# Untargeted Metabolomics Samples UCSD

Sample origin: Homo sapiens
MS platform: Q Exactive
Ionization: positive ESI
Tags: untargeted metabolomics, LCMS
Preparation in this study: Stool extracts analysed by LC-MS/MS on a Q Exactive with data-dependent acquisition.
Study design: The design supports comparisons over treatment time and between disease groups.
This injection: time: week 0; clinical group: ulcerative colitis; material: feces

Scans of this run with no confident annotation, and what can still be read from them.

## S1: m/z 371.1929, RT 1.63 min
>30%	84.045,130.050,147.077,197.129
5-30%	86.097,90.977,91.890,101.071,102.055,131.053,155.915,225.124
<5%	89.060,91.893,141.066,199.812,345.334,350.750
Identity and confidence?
Likely formula C16H26N4O6 ([M+H]+, ion C16H27N4O6+). Likely class: Carboxylic acids and derivatives. (p = 0.78).
Ranked candidates for C16H26N4O6 [M+H]+: CC(C)CC(NC(=O)C1CCC(=O)N1)C(=O)NC(CCC(N)=O)C(=O)O (in silico) (7%) | CCC(C)C(NC(=O)C1CCC(=O)N1)C(=O)NC(CCC(N)=O)C(=O)O (in silico) (5%) | none of these (88%)

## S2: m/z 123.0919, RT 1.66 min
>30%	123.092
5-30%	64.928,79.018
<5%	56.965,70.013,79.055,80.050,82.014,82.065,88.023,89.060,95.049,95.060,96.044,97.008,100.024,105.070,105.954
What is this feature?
Ion formula probably C7H11N2+. May be an in-source fragment.

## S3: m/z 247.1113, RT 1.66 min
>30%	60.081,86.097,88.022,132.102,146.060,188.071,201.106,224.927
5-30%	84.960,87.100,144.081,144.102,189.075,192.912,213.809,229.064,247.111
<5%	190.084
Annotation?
Precursor loses CH2O2 to 201.106. Likely formula C10H18N2O3S ([M+H]+, ion C10H19N2O3S+). Likely class: Carboxylic acids and derivatives. This scan alone may not settle the call. (p = 0.92)

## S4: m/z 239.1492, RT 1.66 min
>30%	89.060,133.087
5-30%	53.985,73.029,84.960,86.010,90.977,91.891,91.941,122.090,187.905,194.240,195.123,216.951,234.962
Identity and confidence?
[M+H]+ of C10H22O6, probably pentaethylene glycol, OCCOCCOCCOCCOCCO. (p = 0.70).
Ranked candidates for C10H22O6 [M+H]+: pentaethylene glycol, OCCOCCOCCOCCOCCO (70%) | none of these (30%)

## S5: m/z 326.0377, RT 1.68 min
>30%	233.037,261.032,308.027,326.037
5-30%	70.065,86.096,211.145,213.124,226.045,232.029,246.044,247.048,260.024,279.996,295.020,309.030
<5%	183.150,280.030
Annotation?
Precursor loses H2O to 308.027, C2H6O to 279.996. [M+H]+ of C11H11N5O3S2, probably Urothion, CSc1c(C(O)CO)sc2nc3nc(N)[nH]c(=O)c3nc12. (p = 0.73).
Ranked candidates for C11H11N5O3S2 [M+H]+: Urothion, CSc1c(C(O)CO)sc2nc3nc(N)[nH]c(=O)c3nc12 (73%) | none of these (27%)

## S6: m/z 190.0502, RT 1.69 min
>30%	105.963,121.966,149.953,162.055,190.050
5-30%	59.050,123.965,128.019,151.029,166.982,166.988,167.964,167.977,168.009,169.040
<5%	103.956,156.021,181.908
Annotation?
Precursor loses CO to 162.055. Composition C10H8NO3+; not identified further. This scan alone may not settle the call.

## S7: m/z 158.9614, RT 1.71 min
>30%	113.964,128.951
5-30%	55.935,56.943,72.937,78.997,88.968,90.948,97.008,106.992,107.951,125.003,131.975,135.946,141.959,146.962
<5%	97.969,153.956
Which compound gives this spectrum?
Likely inorganic or metal-containing ion. (p = 0.80)

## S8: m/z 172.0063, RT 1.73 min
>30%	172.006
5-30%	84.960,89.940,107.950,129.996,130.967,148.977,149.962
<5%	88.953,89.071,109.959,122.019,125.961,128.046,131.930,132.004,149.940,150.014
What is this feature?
Precursor loses C2H2O to 129.996. Ion formula probably C6H6NO3S+. This spectrum alone may not be enough to confirm it.

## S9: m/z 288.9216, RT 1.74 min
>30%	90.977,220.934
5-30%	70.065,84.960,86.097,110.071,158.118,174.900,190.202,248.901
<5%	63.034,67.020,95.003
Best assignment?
Likely inorganic or metal-containing ion. (p = 0.80)

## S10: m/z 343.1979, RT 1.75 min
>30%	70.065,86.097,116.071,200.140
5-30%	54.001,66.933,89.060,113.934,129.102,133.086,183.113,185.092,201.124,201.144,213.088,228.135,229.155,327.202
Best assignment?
[M+H]+ of C15H26N4O5; a weak lead is Asn-Leu-Pro, CC(C)CC(NC(=O)C(N)CC(N)=O)C(=O)N1CCCC1C(=O)O or something close to it. This scan alone may not settle the call. (p = 0.52).
Ranked candidates for C15H26N4O5 [M+H]+: Asn-Ile-Pro, CCC(C)C(NC(=O)C(N)CC(N)=O)C(=O)N1CCCC1C(=O)O (25%) | Asn-Leu-Pro, CC(C)CC(NC(=O)C(N)CC(N)=O)C(=O)N1CCCC1C(=O)O (8%) | none of these (67%)

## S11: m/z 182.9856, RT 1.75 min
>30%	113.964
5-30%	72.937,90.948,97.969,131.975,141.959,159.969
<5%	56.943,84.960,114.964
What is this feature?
Likely inorganic or metal-containing ion. (p = 0.80)

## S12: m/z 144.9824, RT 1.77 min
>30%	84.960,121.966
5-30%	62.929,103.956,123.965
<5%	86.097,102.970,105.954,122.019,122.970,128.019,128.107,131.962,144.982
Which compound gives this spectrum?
Likely inorganic or metal-containing ion. (p = 0.80)

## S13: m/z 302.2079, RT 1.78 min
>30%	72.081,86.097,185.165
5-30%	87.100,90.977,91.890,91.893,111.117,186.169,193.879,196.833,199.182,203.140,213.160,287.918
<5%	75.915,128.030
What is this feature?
[M+H]+ of C14H27N3O4; a weak lead is Ile-Val-Ala, CCC(C)C(N)C(=O)NC(C(=O)NC(C)C(=O)O)C(C)C or something close to it. (p = 0.50).
Ranked candidates for C14H27N3O4 [M+H]+: Ile-Val-Ala, CCC(C)C(N)C(=O)NC(C(=O)NC(C)C(=O)O)C(C)C (19%) | Val-Ile-Ala, CCC(C)C(NC(=O)C(N)C(C)C)C(=O)NC(C)C(=O)O (4%) | Leu-Val-Ala, CC(C)CC(N)C(=O)NC(C(=O)NC(C)C(=O)O)C(C)C (3%) | none of these (74%)

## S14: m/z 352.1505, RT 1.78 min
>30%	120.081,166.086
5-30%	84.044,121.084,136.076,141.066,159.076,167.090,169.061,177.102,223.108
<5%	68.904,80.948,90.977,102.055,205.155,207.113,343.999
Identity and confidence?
Precursor loses C5H7NO3 to 223.108. Likely Glu-Gly-Phe, NC(CCC(=O)O)C(=O)NCC(=O)NC(Cc1ccccc1)C(=O)O or a close isomer (C16H21N3O6, [M+H]+). (p = 0.73).
Ranked candidates for C16H21N3O6 [M+H]+: Glu-Gly-Phe, NC(CCC(=O)O)C(=O)NCC(=O)NC(Cc1ccccc1)C(=O)O (73%) | none of these (27%)

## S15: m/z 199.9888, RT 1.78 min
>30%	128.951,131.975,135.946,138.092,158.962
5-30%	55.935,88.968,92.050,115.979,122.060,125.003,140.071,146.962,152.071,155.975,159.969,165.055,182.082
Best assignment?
Likely inorganic or metal-containing ion. (p = 0.80)

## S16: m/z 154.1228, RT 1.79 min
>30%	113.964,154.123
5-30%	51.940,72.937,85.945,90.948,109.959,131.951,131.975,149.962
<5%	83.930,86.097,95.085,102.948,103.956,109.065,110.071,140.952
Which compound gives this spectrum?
Likely inorganic or metal-containing ion. (p = 0.80)

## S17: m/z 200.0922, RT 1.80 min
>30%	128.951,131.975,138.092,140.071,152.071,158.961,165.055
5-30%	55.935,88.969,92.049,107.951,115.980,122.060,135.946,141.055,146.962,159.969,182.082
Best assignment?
Precursor loses H2O to 182.082, H2O + NH3 to 165.055, C2H4O2 to 140.071. Ion formula probably C9H14NO4+. This spectrum alone may not be enough to confirm it.

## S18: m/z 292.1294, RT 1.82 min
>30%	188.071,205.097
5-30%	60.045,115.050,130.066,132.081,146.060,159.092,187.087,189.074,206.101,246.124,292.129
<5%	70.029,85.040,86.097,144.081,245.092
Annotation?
Precursor loses CH2O2 to 246.124. Fragment formulas: 246.124 C13H16N3O2+, 205.097 C11H13N2O2+, 188.071 C11H10NO2+, 146.060 C9H8NO+, 115.050 C4H7N2O2+, 60.045 C2H6NO+. Likely NC(CO)C(=O)NC(Cc1c[nH]c2ccccc12)C(=O)O or a close isomer (C14H17N3O4, [M+H]+). Likely class: Carboxylic acids and derivatives. (p = 0.73).
Ranked candidates for C14H17N3O4 [M+H]+: NC(CO)C(=O)NC(Cc1c[nH]c2ccccc12)C(=O)O (73%) | none of these (27%)

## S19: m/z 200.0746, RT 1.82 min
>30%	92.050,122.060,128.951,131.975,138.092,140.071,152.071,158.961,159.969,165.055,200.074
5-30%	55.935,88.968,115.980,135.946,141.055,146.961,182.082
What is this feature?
Precursor loses CH4S to 152.071. Ion formula probably C9H14NO2S+. Some main peaks are unassigned, so the spectrum may be mixed.

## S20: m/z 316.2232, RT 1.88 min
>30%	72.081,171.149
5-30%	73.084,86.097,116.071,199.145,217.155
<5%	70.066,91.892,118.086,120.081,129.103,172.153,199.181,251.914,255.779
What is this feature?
Likely CC(C)C(N)C(=O)NC(C(=O)NC(C(=O)O)C(C)C)C(C)C or a close isomer (C15H29N3O4, [M+H]+). (p = 0.71).
Ranked candidates for C15H29N3O4 [M+H]+: CC(C)C(N)C(=O)NC(C(=O)NC(C(=O)O)C(C)C)C(C)C (71%) | none of these (29%)

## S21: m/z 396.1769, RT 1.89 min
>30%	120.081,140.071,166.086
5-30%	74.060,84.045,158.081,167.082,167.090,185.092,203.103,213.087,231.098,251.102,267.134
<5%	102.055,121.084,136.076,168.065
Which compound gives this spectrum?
Fragments: 185.092 C8H13N2O3+, 166.086 C9H12NO2+, 140.071 C7H10NO2+, 120.081 C8H10N+. Likely Glu-Thr-Phe, CC(O)C(NC(=O)C(N)CCC(=O)O)C(=O)NC(Cc1ccccc1)C(=O)O or a close isomer (C18H25N3O7, [M+H]+). Likely class: Polypeptides. (p = 0.74).
Ranked candidates for C18H25N3O7 [M+H]+: Glu-Thr-Phe, CC(O)C(NC(=O)C(N)CCC(=O)O)C(=O)NC(Cc1ccccc1)C(=O)O (74%) | none of these (26%)

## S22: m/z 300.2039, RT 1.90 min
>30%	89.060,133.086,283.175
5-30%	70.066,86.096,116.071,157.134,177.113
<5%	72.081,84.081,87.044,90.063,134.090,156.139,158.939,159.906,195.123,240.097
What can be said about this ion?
Small ions: 157.134 C8H17N2O+, 89.060 C4H9O2+, 86.096 C5H12N+, 70.066 C4H8N+.

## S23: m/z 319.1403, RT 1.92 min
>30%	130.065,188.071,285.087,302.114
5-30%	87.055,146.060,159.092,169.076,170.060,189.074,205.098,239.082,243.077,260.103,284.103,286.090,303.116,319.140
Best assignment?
Precursor loses NH3 to 302.114, H2O + NH3 to 284.103. Likely Asn-Trp, NC(=O)CC(N)C(=O)NC(Cc1c[nH]c2ccccc12)C(=O)O or a close isomer (C15H18N4O4, [M+H]+). Likely class: Carboxylic acids and derivatives. (p = 0.71).
Ranked candidates for C15H18N4O4 [M+H]+: Asn-Trp, NC(=O)CC(N)C(=O)NC(Cc1c[nH]c2ccccc12)C(=O)O (71%) | none of these (29%)

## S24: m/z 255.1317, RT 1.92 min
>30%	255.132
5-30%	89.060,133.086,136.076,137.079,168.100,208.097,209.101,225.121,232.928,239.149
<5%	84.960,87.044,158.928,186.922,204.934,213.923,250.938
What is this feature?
Precursor loses CH2O to 225.121. Likely formula C10H20N2O4 ([M+Na]+, ion C10H20N2NaO4+). Likely class: Carboxylic acids and derivatives. (p = 0.85)

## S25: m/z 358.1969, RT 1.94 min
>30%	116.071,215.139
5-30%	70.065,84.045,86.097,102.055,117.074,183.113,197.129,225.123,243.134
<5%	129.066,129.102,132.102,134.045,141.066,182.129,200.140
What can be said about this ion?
[M+H]+ of C16H27N3O6; a weak lead is Ile-Glu-Pro, CCC(C)C(N)C(=O)NC(CCC(=O)O)C(=O)N1CCCC1C(=O)O or something close to it. (p = 0.51).
Ranked candidates for C16H27N3O6 [M+H]+: Glu-Leu-Pro, CC(C)CC(NC(=O)C(N)CCC(=O)O)C(=O)N1CCCC1C(=O)O (9%) | Ile-Glu-Pro, CCC(C)C(N)C(=O)NC(CCC(=O)O)C(=O)N1CCCC1C(=O)O (5%) | Leu-Glu-Pro, CC(C)CC(N)C(=O)NC(CCC(=O)O)C(=O)N1CCCC1C(=O)O (4%) | Glu-Ile-Pro, CCC(C)C(NC(=O)C(N)CCC(=O)O)C(=O)N1CCCC1C(=O)O (3%) | none of these (79%)
